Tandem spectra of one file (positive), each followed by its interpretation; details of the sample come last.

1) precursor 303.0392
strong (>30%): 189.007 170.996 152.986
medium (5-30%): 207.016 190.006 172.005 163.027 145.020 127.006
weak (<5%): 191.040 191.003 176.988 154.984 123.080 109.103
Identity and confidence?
Reads as metal adduct ion. Eluted at 0.4 min.

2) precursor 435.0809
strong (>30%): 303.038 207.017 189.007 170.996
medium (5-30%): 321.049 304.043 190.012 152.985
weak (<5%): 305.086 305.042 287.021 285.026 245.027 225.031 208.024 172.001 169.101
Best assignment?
Neutral losses: C5H8O4 to 303.038. Candidate ion formulas, none certain: C16H20ClN2O10+ (score 0.11, explains 100%). Eluted at 0.5 min.

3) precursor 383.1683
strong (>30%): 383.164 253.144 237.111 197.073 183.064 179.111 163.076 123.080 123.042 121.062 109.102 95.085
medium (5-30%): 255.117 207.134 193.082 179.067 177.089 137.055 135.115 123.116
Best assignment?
Low-mass fragments fit 109.102 C8H13+. Eluted at 7.1 min.

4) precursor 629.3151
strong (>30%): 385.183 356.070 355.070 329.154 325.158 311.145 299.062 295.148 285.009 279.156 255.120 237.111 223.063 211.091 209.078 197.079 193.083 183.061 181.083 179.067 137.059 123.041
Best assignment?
Reads as siloxane background ion. This scan alone may not settle the call. Eluted at 8.9 min.

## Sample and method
Organism or sample type: Ceratotherium simum simum
MS platform: maXis
Preparation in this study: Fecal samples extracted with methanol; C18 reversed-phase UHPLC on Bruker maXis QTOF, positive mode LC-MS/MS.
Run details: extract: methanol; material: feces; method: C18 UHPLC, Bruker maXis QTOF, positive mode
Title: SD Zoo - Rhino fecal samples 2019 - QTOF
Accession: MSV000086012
